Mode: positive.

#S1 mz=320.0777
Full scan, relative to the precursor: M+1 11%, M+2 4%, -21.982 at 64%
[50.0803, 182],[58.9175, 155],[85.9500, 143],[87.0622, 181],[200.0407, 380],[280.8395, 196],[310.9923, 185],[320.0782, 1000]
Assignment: Composition C11H15N5NaO3S+; not identified further. Another ion of the same compound would help confirm this. Some main peaks are unassigned, so the spectrum may be mixed. Eluted at 22.1 min.

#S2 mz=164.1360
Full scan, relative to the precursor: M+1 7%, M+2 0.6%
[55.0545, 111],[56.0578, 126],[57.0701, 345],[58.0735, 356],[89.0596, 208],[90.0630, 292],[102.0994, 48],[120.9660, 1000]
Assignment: No annotation. Eluted at 22.0 min.

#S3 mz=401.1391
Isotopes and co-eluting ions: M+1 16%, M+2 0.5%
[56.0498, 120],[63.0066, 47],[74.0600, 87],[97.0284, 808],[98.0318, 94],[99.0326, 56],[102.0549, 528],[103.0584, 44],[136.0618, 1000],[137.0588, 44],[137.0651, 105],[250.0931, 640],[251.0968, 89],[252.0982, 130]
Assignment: Low-mass fragments fit 136.0618 C5H6N5+, 102.0549 C4H8NO2+, 97.0284 C5H5O2+, 74.0600 C3H8NO+, 56.0498 C3H6N+. Commonly read as 136.0618 (protonated adenine), though other structures fit. Candidate ion formulas, none certain: C14H21N6O8+ 0.16. Eluted at 22.1 min.

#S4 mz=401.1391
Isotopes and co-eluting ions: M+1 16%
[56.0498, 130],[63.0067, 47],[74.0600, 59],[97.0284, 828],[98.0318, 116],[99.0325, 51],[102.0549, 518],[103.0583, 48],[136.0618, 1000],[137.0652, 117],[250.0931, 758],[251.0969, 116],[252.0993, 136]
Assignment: Low-mass fragments fit 136.0618 C5H6N5+, 102.0549 C4H8NO2+, 97.0284 C5H5O2+, 74.0600 C3H8NO+, 56.0498 C3H6N+. Commonly read as 136.0618 (protonated adenine), though other structures fit. Candidate ion formulas, none certain: C14H21N6O8+ 0.15. Eluted at 22.2 min.

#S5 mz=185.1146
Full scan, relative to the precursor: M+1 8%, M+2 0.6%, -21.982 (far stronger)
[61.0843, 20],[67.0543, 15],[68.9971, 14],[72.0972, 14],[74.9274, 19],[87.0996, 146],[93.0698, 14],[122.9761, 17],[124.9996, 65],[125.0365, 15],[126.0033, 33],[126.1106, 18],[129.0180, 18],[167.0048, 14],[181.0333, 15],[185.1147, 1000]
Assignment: No annotation. Eluted at 22.0 min.

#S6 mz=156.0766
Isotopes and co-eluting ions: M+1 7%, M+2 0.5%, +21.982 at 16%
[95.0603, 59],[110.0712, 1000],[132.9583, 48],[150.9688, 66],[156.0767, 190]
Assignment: Tentatively histidine, NC(Cc1c[nH]cn1)C(=O)O (C6H9N3O2, [M+H]+). Class: Carboxylic acids and derivatives. Eluted at 22.2 min.
Peaks:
- m/z 95.0603 C5H7N2+
- m/z 110.0712 C5H8N3+
- m/z 156.0767 C6H10N3O2+ precursor
Chance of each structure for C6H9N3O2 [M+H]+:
- histidine, NC(Cc1c[nH]cn1)C(=O)O, p=0.67
- other, p=0.33

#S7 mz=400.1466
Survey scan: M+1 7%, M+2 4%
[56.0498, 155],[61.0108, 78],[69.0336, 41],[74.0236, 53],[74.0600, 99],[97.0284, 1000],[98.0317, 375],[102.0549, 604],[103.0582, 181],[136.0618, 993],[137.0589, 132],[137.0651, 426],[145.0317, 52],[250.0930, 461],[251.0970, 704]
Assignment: Composition C15H23N6O5S+; not identified further. Class: 5'-deoxyribonucleosides. What was isolated is the M+1 isotope of that ion. Eluted at 21.9 min.

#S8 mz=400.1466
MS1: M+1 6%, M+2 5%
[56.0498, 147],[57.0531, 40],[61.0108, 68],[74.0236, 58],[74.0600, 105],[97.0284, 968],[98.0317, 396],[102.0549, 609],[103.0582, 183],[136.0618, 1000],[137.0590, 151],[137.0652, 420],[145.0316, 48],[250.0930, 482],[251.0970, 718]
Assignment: Composition C15H23N6O5S+; not identified further. Class: 5'-deoxyribonucleosides. What was isolated is the M+1 isotope of that ion. Eluted at 22.2 min.

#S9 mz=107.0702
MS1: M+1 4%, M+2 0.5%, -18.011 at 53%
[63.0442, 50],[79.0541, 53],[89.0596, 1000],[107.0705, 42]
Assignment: [M+H]+ of C4H10O3, probably Diethylene glycol, OCCOCCO. Class: Organooxygen compounds. Eluted at 22.1 min.
Peaks:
- m/z 63.0442 C2H7O2+
- m/z 89.0596 C4H9O2+
- m/z 107.0705 C4H11O3+ precursor
Chance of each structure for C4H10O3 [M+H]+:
- Diethylene glycol, OCCOCCO, p=0.71
- other, p=0.29

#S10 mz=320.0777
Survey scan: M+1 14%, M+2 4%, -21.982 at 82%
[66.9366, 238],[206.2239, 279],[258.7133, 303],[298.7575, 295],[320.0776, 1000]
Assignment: Composition C11H15N5NaO3S+; not identified further. Another ion of the same compound would help confirm this. Some main peaks are unassigned, so the spectrum may be mixed. Eluted at 22.0 min.

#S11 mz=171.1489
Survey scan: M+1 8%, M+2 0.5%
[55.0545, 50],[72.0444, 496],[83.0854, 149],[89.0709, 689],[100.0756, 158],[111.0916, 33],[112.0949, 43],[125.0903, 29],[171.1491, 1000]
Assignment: Likely formula C9H18N2O ([M+H]+, ion C9H19N2O+). Eluted at 22.2 min.
Peaks:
- m/z 55.0545 C4H7+
- m/z 72.0444 C3H6NO+
- m/z 83.0854 C6H11+
- m/z 89.0709 C3H9N2O+
- m/z 100.0756 C5H10NO+
- m/z 111.0916 C6H11N2+
- m/z 171.1491 C9H19N2O+ precursor
Chance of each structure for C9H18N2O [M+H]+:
- 3-Cyclohexyl-1,1-dimethylurea, CN(C)C(=O)NC1CCCCC1, p=0.28
- other, p=0.72

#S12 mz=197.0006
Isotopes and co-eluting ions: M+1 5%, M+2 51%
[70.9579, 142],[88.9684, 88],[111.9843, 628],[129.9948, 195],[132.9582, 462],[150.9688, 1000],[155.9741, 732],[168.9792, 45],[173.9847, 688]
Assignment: Reads as inorganic or metal-containing ion. Eluted at 21.9 min.

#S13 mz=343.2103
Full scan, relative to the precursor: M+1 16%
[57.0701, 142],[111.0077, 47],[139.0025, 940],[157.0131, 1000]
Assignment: Tentatively tributyl (Z)-prop-1-ene-1,2,3-tricarboxylate, CCCCOC(=O)C=C(CC(=O)OCCCC)C(=O)OCCCC or a related isomer (C18H30O6, [M+H]+). Class: Carboxylic acids and derivatives. Eluted at 21.8 min.
Peaks:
- m/z 57.0701 C4H9+
- m/z 111.0077 C5H3O3+
- m/z 157.0131 C6H5O5+

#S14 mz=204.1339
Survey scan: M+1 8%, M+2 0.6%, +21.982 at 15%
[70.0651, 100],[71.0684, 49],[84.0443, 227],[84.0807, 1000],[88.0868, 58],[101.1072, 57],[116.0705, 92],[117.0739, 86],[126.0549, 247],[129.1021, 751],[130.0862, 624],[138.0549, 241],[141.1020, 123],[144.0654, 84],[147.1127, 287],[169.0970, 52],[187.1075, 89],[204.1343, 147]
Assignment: [M+H]+ of C8H17N3O3; probably GK dipeptide, NCCCCC(NC(=O)CN)C(=O)O or a near isomer. Class: Carboxylic acids and derivatives. Eluted at 22.0 min.
Peaks:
- m/z 70.0651 C4H8N+
- m/z 84.0443 C4H6NO+
- m/z 84.0807 C5H10N+
- m/z 88.0868 C3H10N3+
- m/z 101.1072 C5H13N2+
- m/z 116.0705 C5H10NO2+
- m/z 126.0549 C6H8NO2+
- m/z 129.1021 C6H13N2O+
- m/z 130.0862 C6H12NO2+
- m/z 141.1020 C7H13N2O+
- m/z 144.0654 C6H10NO3+
- m/z 147.1127 C6H15N2O2+
- m/z 169.0970 C8H13N2O2+
- m/z 187.1075 C8H15N2O3+
- m/z 204.1343 C8H18N3O3+ precursor
Chance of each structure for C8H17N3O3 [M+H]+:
- GK dipeptide, NCCCCC(NC(=O)CN)C(=O)O, p=0.70
- other, p=0.30

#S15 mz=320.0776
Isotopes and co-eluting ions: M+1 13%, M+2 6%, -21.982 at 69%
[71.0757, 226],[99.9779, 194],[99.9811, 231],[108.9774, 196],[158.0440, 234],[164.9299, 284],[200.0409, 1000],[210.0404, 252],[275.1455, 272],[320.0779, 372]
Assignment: Composition C11H15N5NaO3S+; not identified further. Another ion of the same compound would help confirm this. Some main peaks are unassigned, so the spectrum may be mixed. Eluted at 22.2 min.

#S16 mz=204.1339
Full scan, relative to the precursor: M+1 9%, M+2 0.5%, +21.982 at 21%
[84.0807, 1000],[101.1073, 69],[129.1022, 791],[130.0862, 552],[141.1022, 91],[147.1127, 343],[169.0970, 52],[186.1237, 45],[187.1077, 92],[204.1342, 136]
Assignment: Tentatively GK dipeptide, NCCCCC(NC(=O)CN)C(=O)O or a related isomer (C8H17N3O3, [M+H]+). Class: Carboxylic acids and derivatives. Eluted at 21.8 min.
Peaks:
- m/z 84.0807 C5H10N+
- m/z 101.1073 C5H13N2+
- m/z 129.1022 C6H13N2O+
- m/z 130.0862 C6H12NO2+
- m/z 141.1022 C7H13N2O+
- m/z 147.1127 C6H15N2O2+
- m/z 169.0970 C8H13N2O2+
- m/z 186.1237 C8H16N3O2+
- m/z 187.1077 C8H15N2O3+
- m/z 204.1342 C8H18N3O3+ precursor
Chance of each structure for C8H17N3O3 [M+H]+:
- GK dipeptide, NCCCCC(NC(=O)CN)C(=O)O, p=0.51
- lysylglycine, NCCCCC(N)C(=O)NCC(=O)O, p=0.10
- other, p=0.39

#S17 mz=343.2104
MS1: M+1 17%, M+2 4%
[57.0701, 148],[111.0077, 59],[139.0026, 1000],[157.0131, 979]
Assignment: Tentatively tributyl (Z)-prop-1-ene-1,2,3-tricarboxylate, CCCCOC(=O)C=C(CC(=O)OCCCC)C(=O)OCCCC or a related isomer (C18H30O6, [M+H]+). Class: Carboxylic acids and derivatives. Eluted at 22.1 min.
Peaks:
- m/z 57.0701 C4H9+
- m/z 111.0077 C5H3O3+
- m/z 157.0131 C6H5O5+

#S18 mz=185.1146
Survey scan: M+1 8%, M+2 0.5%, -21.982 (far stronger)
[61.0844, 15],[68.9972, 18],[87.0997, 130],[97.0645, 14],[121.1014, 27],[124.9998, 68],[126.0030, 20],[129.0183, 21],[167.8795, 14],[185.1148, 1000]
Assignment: Not annotated. Eluted at 22.1 min.

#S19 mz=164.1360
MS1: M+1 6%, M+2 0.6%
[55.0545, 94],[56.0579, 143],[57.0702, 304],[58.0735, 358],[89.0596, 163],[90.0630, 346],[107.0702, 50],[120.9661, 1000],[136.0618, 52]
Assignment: Unassigned. Eluted at 22.1 min.

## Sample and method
Species: Mus musculus
MS platform: Thermo Exactive Plus Orbitrap
Genotype: wild type
Time: 9 h
Treatment: cystine starvation plus LPS
Material: bone marrow-derived macrophages
Method: HILIC, positive mode
Sample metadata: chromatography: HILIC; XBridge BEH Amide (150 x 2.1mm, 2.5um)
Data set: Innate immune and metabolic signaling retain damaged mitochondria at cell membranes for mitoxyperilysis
